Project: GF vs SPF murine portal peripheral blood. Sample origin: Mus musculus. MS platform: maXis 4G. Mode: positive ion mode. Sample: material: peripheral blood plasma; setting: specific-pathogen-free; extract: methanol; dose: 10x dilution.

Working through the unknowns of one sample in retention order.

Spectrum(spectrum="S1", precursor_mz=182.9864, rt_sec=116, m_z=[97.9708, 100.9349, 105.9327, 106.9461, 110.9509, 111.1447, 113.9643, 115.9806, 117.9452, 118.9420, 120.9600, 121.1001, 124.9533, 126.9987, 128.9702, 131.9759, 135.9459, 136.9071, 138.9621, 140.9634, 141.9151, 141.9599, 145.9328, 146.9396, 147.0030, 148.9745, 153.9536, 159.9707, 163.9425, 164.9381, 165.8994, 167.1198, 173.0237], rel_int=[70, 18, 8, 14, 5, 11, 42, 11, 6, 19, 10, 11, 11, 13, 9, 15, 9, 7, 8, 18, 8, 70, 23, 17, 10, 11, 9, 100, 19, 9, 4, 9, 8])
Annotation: Likely inorganic or metal-containing ion.

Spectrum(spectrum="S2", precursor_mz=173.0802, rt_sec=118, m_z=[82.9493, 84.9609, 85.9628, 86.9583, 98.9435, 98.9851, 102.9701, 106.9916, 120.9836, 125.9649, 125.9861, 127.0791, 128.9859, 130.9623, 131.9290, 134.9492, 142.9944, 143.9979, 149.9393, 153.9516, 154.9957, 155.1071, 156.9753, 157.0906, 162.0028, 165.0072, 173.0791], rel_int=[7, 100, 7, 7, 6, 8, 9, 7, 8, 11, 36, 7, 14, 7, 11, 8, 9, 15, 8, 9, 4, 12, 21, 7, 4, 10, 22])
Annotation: Likely inorganic or metal-containing ion. This scan alone may not settle the call.

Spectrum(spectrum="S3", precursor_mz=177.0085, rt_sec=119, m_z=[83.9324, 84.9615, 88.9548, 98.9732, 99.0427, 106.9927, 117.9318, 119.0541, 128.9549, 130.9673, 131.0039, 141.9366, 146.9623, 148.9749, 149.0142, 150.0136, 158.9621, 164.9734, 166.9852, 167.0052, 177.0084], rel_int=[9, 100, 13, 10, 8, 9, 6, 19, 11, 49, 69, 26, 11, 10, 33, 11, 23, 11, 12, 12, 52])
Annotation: Probably not a sample metabolite as such: iron adduct ion, FeC4H11NO3+.

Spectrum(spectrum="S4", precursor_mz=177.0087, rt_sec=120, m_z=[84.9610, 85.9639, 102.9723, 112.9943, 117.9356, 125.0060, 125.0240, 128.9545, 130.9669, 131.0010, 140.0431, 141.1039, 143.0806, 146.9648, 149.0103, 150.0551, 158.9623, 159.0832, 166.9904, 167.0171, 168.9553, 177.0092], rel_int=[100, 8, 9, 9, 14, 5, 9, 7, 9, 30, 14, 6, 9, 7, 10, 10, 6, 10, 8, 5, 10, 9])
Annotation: Probably not a sample metabolite as such: iron adduct ion, FeC4H11NO3+. This scan alone may not settle the call.

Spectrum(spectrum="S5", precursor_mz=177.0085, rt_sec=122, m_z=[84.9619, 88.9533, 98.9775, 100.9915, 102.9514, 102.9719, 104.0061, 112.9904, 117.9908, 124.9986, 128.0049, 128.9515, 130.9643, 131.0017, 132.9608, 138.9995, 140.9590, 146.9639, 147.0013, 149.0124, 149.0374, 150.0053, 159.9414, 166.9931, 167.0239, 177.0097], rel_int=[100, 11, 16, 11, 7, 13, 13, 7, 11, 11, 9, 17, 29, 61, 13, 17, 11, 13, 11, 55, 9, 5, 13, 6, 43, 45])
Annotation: Probably not a sample metabolite as such: iron adduct ion, FeC4H11NO3+.

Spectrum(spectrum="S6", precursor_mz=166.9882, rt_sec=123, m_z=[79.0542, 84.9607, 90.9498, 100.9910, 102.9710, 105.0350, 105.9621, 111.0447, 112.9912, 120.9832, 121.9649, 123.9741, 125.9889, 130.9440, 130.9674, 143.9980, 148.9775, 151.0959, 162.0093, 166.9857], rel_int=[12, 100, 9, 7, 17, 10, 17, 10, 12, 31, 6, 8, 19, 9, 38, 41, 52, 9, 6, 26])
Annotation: Likely inorganic or metal-containing ion.

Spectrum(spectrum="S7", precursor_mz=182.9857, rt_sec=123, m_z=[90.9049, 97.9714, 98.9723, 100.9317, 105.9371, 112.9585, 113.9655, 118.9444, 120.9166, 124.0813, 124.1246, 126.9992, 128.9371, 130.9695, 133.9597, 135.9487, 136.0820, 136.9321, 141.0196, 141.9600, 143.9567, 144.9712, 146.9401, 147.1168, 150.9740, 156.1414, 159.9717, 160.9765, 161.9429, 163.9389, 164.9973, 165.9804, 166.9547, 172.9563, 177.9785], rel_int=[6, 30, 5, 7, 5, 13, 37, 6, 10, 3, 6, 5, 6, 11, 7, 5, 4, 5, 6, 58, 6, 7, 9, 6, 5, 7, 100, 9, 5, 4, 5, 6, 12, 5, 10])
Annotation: Likely inorganic or metal-containing ion.

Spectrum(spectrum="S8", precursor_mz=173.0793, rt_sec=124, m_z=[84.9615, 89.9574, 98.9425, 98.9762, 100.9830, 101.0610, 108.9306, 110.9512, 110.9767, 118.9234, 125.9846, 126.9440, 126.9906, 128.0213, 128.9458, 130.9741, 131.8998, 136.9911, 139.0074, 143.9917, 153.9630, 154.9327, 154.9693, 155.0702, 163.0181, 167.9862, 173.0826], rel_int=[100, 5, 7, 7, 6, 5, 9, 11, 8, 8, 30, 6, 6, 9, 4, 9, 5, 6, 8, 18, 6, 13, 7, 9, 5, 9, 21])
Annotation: Likely inorganic or metal-containing ion. This scan alone may not settle the call.

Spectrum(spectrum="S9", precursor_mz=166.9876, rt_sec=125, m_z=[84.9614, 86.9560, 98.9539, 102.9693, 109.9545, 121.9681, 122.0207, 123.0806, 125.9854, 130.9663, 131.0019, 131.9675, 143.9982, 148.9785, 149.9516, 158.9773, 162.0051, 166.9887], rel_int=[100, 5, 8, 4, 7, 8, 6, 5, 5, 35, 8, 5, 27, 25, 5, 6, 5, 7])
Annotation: Likely inorganic or metal-containing ion.

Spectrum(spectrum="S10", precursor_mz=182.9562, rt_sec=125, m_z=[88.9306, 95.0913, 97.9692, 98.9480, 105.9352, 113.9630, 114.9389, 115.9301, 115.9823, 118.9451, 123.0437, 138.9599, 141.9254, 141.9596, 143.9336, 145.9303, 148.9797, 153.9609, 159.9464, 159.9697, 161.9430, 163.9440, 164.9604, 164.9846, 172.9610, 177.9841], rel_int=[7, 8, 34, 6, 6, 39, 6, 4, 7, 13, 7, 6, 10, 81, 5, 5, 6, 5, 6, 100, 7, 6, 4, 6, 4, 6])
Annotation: Likely inorganic or metal-containing ion.

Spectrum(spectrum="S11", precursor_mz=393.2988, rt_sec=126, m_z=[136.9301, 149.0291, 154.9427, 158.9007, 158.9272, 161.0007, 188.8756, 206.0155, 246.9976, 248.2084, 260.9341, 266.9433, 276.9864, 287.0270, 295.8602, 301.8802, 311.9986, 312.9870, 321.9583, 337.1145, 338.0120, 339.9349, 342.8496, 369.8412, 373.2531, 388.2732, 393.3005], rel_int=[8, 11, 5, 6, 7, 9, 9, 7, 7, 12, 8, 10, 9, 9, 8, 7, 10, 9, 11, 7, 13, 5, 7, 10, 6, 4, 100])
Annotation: Best ion formula, uncertain: C22H42NaO4+. Another ion of the same compound would help confirm this.

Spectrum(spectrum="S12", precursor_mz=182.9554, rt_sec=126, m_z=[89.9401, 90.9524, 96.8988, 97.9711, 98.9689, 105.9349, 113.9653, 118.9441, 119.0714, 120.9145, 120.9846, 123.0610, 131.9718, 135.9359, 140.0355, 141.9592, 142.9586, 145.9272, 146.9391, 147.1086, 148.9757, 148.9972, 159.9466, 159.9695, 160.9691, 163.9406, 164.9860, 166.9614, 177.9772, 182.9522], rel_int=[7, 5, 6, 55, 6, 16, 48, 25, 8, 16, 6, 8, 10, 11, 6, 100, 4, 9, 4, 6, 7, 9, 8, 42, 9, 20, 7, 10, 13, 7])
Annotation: Likely inorganic or metal-containing ion.

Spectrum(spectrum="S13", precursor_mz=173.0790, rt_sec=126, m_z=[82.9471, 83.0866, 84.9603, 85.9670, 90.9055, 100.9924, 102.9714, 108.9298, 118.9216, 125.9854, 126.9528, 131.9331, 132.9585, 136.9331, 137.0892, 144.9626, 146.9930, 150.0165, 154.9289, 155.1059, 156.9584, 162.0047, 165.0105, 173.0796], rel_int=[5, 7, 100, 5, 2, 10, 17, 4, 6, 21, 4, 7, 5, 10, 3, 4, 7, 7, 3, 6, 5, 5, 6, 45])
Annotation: Likely inorganic or metal-containing ion. This scan alone may not settle the call.

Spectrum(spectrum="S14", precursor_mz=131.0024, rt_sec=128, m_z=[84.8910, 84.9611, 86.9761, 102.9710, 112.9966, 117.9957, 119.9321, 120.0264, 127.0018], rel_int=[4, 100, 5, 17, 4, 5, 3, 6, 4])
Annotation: Likely inorganic or metal-containing ion.

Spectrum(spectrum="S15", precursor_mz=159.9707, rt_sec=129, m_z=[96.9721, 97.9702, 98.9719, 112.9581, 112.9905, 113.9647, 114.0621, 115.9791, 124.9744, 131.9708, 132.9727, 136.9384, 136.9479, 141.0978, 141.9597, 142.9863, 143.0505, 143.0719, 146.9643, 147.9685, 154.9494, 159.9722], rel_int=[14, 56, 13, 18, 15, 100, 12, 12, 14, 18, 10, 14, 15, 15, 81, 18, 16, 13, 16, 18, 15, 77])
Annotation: Likely inorganic or metal-containing ion.

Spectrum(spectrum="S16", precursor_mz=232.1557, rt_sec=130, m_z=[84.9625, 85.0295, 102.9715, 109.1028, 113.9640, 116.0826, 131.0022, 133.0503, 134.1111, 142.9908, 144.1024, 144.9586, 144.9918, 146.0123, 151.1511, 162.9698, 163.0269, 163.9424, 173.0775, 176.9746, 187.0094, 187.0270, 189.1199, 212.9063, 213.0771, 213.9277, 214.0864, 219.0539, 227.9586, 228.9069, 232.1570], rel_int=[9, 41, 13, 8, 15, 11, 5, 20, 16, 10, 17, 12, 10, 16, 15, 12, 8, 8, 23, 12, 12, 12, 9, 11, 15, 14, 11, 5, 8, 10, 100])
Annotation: Composition C11H22NO4+; not identified further. This scan alone may not settle the call.
